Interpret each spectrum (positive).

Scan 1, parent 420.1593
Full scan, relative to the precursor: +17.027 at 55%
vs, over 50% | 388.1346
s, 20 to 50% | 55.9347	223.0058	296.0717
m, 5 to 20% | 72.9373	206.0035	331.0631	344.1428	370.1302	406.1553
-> Probably not a sample metabolite as such: iron adduct ion, FeC18H35NO4Cl+. Confidence 0.81. Elutes at 12.0 min. Collision energy 32.

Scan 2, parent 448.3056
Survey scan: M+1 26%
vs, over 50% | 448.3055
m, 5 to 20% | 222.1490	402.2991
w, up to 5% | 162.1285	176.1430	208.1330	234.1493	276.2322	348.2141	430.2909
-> Ion formula C26H42NO5+; adduct and structure open. Confidence 0.97. Elutes at 12.0 min. Collision energy 32.

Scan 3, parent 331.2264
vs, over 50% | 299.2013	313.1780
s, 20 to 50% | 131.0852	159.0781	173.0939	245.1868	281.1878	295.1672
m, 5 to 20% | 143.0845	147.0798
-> Mass differences fit CH4O to 299.2013. Fragment formulas: 299.2013 C20H27O2+, 147.0798 C10H11O+, 131.0852 C10H11+. Ion formula C21H31O3+; adduct and structure open. The spectrum may be mixed. Elutes at 12.0 min. Collision energy 32.

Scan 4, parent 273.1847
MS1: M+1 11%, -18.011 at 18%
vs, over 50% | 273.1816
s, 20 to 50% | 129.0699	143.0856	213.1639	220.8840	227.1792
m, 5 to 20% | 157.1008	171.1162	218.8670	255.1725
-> Mass differences fit CH2O2 to 227.1792, C2H4O2 to 213.1639. Low-mass fragments fit 157.1008 C12H13+, 143.0856 C11H11+, 129.0699 C10H9+. No formula scored well. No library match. Elutes at 12.1 min. Collision energy 32.

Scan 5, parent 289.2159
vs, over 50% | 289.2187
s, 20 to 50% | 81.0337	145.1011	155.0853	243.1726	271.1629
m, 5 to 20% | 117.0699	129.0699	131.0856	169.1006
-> Low-mass fragments fit 145.1011 C11H13+, 131.0856 C10H11+, 129.0699 C10H9+, 117.0699 C9H9+, 81.0337 C5H5O+. No formula scored well. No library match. The spectrum may be mixed. Elutes at 12.0 min. Collision energy 32.

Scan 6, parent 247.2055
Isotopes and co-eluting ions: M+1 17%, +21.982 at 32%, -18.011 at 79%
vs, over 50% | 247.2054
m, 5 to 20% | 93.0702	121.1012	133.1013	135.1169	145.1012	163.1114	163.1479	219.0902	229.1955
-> Mass differences fit H2O to 229.1955. Assigned ions: 229.1955 C17H25+, 133.1013 C10H13+, 121.1012 C9H13+. Ion formula C17H27O+; adduct and structure open. Confidence 1.00. Elutes at 12.0 min. Collision energy 32.

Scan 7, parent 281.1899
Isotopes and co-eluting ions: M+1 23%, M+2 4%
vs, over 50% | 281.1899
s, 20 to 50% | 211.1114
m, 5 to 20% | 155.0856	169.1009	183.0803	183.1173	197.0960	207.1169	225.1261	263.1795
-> Mass differences fit H2O to 263.1795. Peaks explained: 263.1795 C20H23+, 211.1114 C15H15O+, 197.0960 C14H13O+, 183.0803 C13H11O+. [M+H-2H2O]+ of C20H28O3; a weak lead is 15-deoxy-PGJ2, CCCCCC=CC=C1C(=O)C=CC1CC=CCCCC(=O)O or something close to it. Confidence 0.52. Elutes at 12.0 min. Collision energy 32.
Possible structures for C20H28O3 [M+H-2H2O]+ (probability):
15-deoxy-PGJ2, CCCCCC=CC=C1C(=O)C=CC1CC=CCCCC(=O)O, p=21%
none of these, p=79%

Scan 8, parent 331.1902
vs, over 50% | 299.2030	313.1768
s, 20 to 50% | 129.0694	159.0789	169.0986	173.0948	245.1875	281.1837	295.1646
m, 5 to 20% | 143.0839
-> Ion formula C20H27O4+; adduct and structure open. The spectrum may be mixed. Elutes at 12.0 min. Collision energy 32.

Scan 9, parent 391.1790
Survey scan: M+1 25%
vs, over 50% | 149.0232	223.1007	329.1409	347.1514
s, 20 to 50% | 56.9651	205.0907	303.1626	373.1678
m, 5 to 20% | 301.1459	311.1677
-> Mass differences fit H2O to 373.1678. No formula scored well. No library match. Elutes at 12.1 min. Collision energy 32.

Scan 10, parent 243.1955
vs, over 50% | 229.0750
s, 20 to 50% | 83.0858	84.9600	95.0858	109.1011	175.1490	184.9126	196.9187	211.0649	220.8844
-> Ion formula C14H27O3+; adduct and structure open. A better scan would help confirm this. Much of the strong signal is not assigned to this ion. The spectrum may be mixed. Elutes at 12.0 min. Collision energy 32.

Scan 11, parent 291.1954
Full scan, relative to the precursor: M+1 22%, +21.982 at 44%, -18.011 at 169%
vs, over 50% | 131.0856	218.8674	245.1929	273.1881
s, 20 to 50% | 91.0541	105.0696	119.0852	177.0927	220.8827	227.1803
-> Mass differences fit CH2O2 + H2O to 227.1803. Main product ions: 227.1803 C17H23+, 131.0856 C10H11+, 119.0852 C9H11+, 91.0541 C7H7+. Ion formula C18H27O3+; adduct and structure open. Elutes at 12.1 min. Collision energy 32.

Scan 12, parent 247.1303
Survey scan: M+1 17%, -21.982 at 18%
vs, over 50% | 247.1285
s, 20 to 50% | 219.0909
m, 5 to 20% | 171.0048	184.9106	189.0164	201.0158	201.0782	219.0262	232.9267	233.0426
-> No formula scored well. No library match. Elutes at 12.0 min. Collision energy 32.

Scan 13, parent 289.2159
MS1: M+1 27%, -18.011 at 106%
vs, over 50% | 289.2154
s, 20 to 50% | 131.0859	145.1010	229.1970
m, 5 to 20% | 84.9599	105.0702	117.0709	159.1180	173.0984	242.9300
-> Ion formula C19H29O2+; adduct and structure open. A better scan would help confirm this. Confidence 0.98. Elutes at 12.1 min. Collision energy 32.

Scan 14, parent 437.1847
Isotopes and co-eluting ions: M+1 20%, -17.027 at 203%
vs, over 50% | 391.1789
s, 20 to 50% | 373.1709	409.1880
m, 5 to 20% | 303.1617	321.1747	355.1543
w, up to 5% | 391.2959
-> Mass differences fit CH2O2 to 391.1789. Formula candidates: C21H30N2O6P+ 0.10. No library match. Elutes at 12.0 min. Collision energy 32.

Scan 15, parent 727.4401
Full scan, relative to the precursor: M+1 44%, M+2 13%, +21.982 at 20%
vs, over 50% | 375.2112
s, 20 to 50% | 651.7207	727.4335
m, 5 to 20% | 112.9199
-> Ion formula probably C40H64NaO10+. Confidence 0.81. Elutes at 12.0 min. Collision energy 32.

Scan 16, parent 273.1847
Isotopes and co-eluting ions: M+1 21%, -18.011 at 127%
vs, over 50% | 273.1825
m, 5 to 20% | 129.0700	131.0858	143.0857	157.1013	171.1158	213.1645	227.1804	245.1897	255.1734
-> Mass differences fit H2O to 255.1734, CO to 245.1897, CH2O2 to 227.1804, C2H4O2 to 213.1645. Low-mass fragments fit 157.1013 C12H13+, 143.0857 C11H11+, 131.0858 C10H11+, 129.0700 C10H9+. No formula scored well. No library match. Elutes at 12.0 min. Collision energy 32.

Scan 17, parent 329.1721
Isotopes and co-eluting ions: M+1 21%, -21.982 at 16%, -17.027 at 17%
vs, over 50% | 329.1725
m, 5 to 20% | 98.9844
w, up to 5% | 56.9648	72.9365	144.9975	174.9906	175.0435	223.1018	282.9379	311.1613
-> Mass differences fit H2O to 311.1613. Ion formula probably C18H26NaO4+. A better scan would help confirm this. Elutes at 12.0 min. Collision energy 32.

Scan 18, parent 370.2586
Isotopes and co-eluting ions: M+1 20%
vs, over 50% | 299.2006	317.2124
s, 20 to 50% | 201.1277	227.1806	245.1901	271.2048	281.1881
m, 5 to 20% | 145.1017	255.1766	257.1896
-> Peaks explained: 317.2124 C20H29O3+, 299.2006 C20H27O2+, 245.1901 C17H25O+, 201.1277 C14H17O+. Likely Prostaglandin E2, CCCCCC(O)C=CC1C(O)CC(=O)C1CC=CCCCC(=O)O or a close isomer (C20H32O5, [M+NH4]+). Class: Fatty Acyls. Confidence 0.82. Elutes at 12.0 min. Collision energy 32.
Possible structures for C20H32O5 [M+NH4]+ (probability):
Prostaglandin E2, CCCCCC(O)C=CC1C(O)CC(=O)C1CC=CCCCC(=O)O, p=48%
CCCCCC=CCC1C(=O)CC(O)C1C=CC(O)CCCC(=O)O, p=9%
none of these, p=43%

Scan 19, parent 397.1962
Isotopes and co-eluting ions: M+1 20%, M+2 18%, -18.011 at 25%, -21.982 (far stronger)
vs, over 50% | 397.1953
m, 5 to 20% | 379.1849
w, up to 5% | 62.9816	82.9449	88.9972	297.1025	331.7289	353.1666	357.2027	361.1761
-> Mass differences fit H2O to 379.1849, 2 H2O to 361.1761. No formula scored well. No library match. Elutes at 12.0 min. Collision energy 32.

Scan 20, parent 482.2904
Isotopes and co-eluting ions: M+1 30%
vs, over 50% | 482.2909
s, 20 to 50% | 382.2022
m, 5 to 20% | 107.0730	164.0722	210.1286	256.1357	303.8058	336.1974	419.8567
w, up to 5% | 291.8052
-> Ion formula C29H40NO5+; adduct and structure open. A better scan would help confirm this. Elutes at 12.0 min. Collision energy 32.

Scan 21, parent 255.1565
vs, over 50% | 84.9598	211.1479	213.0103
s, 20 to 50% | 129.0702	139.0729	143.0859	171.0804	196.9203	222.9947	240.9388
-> No formula scored well. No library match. The spectrum may be mixed. Elutes at 12.1 min. Collision energy 32.

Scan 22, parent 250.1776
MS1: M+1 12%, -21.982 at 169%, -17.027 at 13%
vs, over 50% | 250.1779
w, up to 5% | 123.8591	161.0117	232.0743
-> Ion formula C13H25NNaO2+; adduct and structure open. Another ion of the same compound would help confirm this. Elutes at 12.0 min. Collision energy 32.

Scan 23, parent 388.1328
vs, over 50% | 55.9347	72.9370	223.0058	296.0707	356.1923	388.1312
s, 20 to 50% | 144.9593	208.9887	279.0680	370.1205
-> Probably not a sample metabolite as such: iron adduct ion, FeC17H31NO3Cl+. Confidence 0.81. Elutes at 12.0 min. Collision energy 32.

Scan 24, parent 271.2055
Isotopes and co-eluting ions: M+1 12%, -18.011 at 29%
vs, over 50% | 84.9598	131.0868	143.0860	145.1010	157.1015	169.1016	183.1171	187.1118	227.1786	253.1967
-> Low-mass fragments fit 169.1016 C13H13+, 157.1015 C12H13+, 145.1010 C11H13+, 143.0860 C11H11+. No formula scored well. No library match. Elutes at 12.0 min. Collision energy 32.

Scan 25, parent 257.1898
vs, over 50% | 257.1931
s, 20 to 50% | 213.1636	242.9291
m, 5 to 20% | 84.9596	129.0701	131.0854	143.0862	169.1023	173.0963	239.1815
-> Low-mass fragments fit 143.0862 C11H11+, 131.0854 C10H11+, 129.0701 C10H9+. No formula scored well. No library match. The spectrum may be mixed. Elutes at 12.1 min. Collision energy 32.

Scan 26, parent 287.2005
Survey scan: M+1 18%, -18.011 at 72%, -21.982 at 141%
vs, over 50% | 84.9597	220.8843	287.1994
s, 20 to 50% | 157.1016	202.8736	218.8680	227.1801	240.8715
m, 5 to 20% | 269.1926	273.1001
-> Mass differences fit C2H4O2 to 227.1801. Ion formula C19H27O2+; adduct and structure open. A better scan would help confirm this. Elutes at 12.0 min. Collision energy 32.

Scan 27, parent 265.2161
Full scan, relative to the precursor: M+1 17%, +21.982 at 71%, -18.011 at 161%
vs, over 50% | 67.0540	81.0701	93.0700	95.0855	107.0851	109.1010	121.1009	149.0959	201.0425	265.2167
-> Ion formula C17H29O2+; adduct and structure open. A better scan would help confirm this. Confidence 0.98. Elutes at 12.0 min. Collision energy 32.

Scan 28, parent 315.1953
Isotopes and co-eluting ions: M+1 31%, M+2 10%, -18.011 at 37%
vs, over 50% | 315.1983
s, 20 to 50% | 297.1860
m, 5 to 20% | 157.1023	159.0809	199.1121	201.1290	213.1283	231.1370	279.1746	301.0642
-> Mass differences fit H2O to 297.1860, 2 H2O to 279.1746. No formula scored well. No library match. Elutes at 12.1 min. Collision energy 32.

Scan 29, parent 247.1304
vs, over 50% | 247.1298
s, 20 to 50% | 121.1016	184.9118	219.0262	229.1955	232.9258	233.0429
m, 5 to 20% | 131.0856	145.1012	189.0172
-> Ion formula probably C11H15N6O+. This spectrum alone may not be enough to confirm it. The spectrum may be mixed. Elutes at 12.0 min. Collision energy 32.

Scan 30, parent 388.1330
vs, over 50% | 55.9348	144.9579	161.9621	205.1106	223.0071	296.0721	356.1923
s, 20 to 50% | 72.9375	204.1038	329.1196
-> Probably not a sample metabolite as such: iron adduct ion, FeC17H31NO3Cl+. A better scan would help confirm this. Confidence 0.79. Elutes at 12.0 min. Collision energy 32.

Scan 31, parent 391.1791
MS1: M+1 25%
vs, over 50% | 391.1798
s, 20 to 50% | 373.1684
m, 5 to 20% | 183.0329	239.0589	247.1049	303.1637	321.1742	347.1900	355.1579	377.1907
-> Likely metal adduct ion. Confidence 0.56. Elutes at 12.0 min. Collision energy 32.

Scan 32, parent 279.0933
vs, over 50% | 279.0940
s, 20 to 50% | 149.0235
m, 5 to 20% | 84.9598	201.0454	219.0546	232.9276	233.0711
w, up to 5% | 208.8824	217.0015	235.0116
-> Mass differences fit C6H6 to 201.0454. Ion formula probably C18H16OP+. The spectrum may be mixed. Elutes at 12.1 min. Collision energy 32.

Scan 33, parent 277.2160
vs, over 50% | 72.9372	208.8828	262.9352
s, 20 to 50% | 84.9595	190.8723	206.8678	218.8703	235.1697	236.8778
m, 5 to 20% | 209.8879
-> Mass differences fit C3H6 to 235.1697. Ion formula C18H29O2+; adduct and structure open. A better scan would help confirm this. Much of the strong signal is not assigned to this ion. The spectrum may be mixed. Elutes at 12.1 min. Collision energy 32.

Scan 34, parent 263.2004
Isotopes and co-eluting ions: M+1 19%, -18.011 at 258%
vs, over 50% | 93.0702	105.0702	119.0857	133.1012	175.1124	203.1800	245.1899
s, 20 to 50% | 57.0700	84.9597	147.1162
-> Mass differences fit H2O to 245.1899, C2H4O2 to 203.1800. Formula candidates: C17H27O2+ 0.92. Under C17H27O2+: main product ions: 245.1899 C17H25O+, 203.1800 C15H23+, 175.1124 C12H15O+, 133.1012 C10H13+, 119.0857 C9H11+, 105.0702 C8H9+. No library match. Elutes at 12.0 min. Collision energy 32.

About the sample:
MS platform: Thermo Q Exactive HF-X Orbitrap
Run type: pooled QC
Sample: chromatography: Reversed phase; Acquity UPLC HSS T3 C18 (100 x 2.1mm, 1.8um); material: Seminal plasma
Dataset: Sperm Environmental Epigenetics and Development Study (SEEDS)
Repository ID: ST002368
